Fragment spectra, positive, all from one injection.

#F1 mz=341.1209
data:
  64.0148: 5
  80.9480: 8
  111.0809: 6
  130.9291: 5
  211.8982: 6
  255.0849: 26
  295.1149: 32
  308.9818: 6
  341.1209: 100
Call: Ranked ion formulas (unconfirmed): C14H22NaO8+ 0.44. Neutral losses: CH2O2 to 295.1149. tR 4.6 min.

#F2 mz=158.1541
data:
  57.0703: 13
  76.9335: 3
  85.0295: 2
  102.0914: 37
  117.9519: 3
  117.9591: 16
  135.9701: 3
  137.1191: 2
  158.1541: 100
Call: C9H20NO+; most likely C9H19NO as [M+H]+. No structure assigned. tR 11.7 min.
Annotated peaks: 158.1541 = precursor; 102.0914 = C5H12NO+ (loss of C4H8); 57.0703 = C4H9+

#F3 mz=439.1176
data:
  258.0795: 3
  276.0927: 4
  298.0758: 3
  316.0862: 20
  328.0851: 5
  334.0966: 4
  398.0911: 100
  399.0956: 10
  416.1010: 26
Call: No annotation. tR 5.4 min.

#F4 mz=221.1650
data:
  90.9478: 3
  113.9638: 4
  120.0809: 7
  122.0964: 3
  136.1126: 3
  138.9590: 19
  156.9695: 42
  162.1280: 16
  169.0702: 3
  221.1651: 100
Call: Reads as inorganic or metal-containing ion. tR 11.7 min.

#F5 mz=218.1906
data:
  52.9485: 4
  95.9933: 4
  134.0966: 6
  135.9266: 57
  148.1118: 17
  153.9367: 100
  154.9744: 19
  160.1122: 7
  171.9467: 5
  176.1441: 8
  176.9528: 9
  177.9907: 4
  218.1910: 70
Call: Reads as inorganic or metal-containing ion. tR 9.2 min.

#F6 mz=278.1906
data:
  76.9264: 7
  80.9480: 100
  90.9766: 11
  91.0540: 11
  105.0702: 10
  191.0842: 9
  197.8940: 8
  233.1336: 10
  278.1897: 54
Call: Not annotated. tR 6.1 min.

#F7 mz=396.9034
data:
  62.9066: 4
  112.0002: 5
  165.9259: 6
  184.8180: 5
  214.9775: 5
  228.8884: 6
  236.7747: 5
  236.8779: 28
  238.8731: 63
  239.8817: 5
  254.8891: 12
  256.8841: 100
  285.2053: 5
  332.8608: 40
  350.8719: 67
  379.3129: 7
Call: Reads as inorganic or metal-containing ion. tR 11.9 min.

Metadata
Species: Rattus
Mass spectrometer: Q Exactive
Preparation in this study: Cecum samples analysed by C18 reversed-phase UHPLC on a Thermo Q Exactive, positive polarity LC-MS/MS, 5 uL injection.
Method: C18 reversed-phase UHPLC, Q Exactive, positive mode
Run type: standard
Material: standard mix
Dataset: SEED - Rat Cecum
Tags: SEED, CMI, rat, cecum
MassIVE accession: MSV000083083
